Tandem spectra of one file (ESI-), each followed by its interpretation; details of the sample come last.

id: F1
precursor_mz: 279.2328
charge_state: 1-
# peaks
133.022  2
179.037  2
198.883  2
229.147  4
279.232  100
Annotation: Ion formula probably C18H31O2-. Possibly formed in the source. tR 15.6 min. Collision energy 25.

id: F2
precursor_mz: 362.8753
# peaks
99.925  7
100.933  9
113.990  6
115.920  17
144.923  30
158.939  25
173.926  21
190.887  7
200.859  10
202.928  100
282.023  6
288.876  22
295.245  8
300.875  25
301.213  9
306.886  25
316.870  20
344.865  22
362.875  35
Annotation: Reads as inorganic or metal-containing ion. (p = 0.80) The spectrum may be mixed. tR 15.6 min. Collision energy 25.

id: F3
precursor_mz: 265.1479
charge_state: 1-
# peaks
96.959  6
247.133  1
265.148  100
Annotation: Tentatively Dodecyl sulfate, CCCCCCCCCCCCOS(=O)(=O)O or a related isomer (C12H26O4S, [M-H]-). Class: Organic sulfuric acids and derivatives. This scan alone may not settle the call. (p = 0.53). tR 15.6 min. Collision energy 25.
Fragment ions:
  96.959 = HO4S- (loss of C12H24)
  265.148 = C12H25O4S- precursor
Candidates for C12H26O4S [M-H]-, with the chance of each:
  0.53 Dodecyl sulfate, CCCCCCCCCCCCOS(=O)(=O)O
  0.47 none of these

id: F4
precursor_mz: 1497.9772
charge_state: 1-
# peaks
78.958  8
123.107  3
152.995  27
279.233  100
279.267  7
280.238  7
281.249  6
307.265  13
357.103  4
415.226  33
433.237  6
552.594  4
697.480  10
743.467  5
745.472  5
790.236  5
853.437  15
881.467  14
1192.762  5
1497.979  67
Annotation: Ion formula probably C85H141O17P2-. What was isolated is the M+2 isotope of that ion. (p = 0.65). tR 15.5 min. Collision energy 25.

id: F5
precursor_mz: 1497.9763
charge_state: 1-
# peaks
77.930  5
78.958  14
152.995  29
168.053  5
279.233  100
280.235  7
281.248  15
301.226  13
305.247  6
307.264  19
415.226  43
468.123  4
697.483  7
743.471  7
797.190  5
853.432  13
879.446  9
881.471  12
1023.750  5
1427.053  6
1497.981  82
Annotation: A weak lead: CL 76:12, C85H142O17P2, [M-H]-. What was isolated is the M+2 isotope of that ion. (p = 0.52). tR 15.6 min. Collision energy 25.

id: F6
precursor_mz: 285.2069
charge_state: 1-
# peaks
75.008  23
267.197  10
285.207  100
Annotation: Ion formula probably C16H29O4-. tR 15.6 min. Collision energy 25.

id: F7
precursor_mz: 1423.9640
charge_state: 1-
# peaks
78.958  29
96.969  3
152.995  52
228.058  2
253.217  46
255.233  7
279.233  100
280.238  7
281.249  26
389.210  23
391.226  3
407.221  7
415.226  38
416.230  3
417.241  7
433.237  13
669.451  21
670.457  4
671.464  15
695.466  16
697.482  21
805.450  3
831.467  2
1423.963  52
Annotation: Ion formula probably C79H141O17P2-. (p = 0.72). tR 15.6 min. Collision energy 25.
Fragment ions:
  152.995 = C3H6O5P-
  253.217 = C16H29O2-
  255.233 = C16H31O2-
  279.233 = C18H31O2-
  281.249 = C18H33O2-
  389.210 = C19H34O6P-
  415.226 = C21H36O6P-
  417.241 = C21H38O6P-
  1423.963 = C79H141O17P2- precursor

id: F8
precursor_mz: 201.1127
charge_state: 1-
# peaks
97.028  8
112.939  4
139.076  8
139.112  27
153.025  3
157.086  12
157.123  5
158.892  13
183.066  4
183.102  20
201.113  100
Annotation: Ion formula probably C10H17O4-. (p = 0.69). tR 15.7 min. Collision energy 25.
Fragment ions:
  139.076 = C8H11O2- (loss of C2H6O2)
  139.112 = C9H15O- (loss of CH2O3)
  157.086 = C8H13O3- (loss of C2H4O)
  157.123 = C9H17O2- (loss of CO2)
  183.102 = C10H15O3- (loss of H2O)
  201.113 = C10H17O4- precursor

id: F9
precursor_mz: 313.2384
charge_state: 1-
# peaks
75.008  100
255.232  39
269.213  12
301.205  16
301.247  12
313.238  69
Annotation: Ion formula probably C18H33O4-. This ion alone may not settle the call. tR 15.6 min. Collision energy 25.

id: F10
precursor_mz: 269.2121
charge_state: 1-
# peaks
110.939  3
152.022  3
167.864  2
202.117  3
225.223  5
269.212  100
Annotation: Ion formula probably C16H29O3-. tR 15.6 min. Collision energy 25.

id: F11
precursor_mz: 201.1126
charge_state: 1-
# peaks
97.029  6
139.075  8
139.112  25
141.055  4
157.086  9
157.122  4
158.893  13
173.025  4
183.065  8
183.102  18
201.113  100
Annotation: Ion formula probably C10H17O4-. tR 15.6 min. Collision energy 25.

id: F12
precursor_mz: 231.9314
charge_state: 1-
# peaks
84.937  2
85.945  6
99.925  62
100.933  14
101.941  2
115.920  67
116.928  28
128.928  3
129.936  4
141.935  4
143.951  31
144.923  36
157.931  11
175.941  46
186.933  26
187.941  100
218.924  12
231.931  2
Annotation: Reads as inorganic or metal-containing ion. (p = 0.80). tR 15.6 min. Collision energy 25.

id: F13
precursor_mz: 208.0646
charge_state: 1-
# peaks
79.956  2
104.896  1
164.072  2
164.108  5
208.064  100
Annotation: Ion formula probably C7H14NO4S-. This scan alone may not settle the call. tR 15.5 min. Collision energy 25.

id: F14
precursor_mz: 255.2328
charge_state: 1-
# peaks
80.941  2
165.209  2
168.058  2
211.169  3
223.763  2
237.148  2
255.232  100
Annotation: Ion formula probably C16H31O2-. Possibly formed in the source. tR 15.6 min. Collision energy 25.

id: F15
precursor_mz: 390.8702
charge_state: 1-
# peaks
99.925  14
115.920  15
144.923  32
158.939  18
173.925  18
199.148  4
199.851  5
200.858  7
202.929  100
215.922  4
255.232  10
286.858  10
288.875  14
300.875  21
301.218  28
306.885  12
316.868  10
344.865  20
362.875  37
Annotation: Reads as inorganic or metal-containing ion. (p = 0.80). tR 15.6 min. Collision energy 25.

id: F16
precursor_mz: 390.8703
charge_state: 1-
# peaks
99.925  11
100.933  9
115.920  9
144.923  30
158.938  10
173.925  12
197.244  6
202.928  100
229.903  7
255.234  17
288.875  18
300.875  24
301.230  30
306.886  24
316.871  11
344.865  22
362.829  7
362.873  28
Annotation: Reads as inorganic or metal-containing ion. (p = 0.80). tR 15.5 min. Collision energy 25.

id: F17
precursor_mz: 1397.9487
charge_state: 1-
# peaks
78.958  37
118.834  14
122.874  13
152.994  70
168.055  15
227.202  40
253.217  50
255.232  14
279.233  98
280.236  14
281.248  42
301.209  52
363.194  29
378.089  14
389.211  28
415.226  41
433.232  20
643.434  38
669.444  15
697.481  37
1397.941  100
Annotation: A weak lead: CL 68:5, C77H140O17P2, [M-H]-. (p = 0.52). tR 15.6 min. Collision energy 25.
Fragment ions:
  227.202 = C14H27O2-
  253.217 = C16H29O2-
  279.233 = C18H31O2-
  281.248 = C18H33O2-
  363.194 = C17H32O6P-
  378.089 = C25H14O4-•
  389.211 = C26H29O3-
  415.226 = C21H36O6P-
  1397.941 = C77H139O17P2- precursor

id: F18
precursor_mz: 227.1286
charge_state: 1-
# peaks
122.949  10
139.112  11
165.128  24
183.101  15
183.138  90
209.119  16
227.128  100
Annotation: A weak lead: FA 12:2;O2, C12H20O4, [M-H]-. (p = 0.54). tR 15.6 min. Collision energy 25.
Fragment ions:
  139.112 = C9H15O- (loss of C3H4O3)
  165.128 = C11H17O- (loss of CH2O3)
  183.138 = C11H19O2- (loss of CO2)
  209.119 = C12H17O3- (loss of H2O)
  227.128 = C12H19O4- precursor

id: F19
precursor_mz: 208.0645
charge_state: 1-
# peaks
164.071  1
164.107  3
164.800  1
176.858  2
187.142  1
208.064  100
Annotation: Ion formula probably C7H14NO4S-. This scan alone may not settle the call. tR 15.6 min. Collision energy 25.

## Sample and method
Organism or sample type: Mus musculus
MS platform: Thermo Q Exactive Plus Orbitrap
Study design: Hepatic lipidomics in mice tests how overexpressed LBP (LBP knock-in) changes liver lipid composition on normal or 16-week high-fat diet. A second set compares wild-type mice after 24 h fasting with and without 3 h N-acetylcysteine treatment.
Run details: treatment: 24 h fasting then N-acetylcysteine; material: liver; time: 3 h NAC; genotype: wild type; method: negative mode, reversed phase C18
Study: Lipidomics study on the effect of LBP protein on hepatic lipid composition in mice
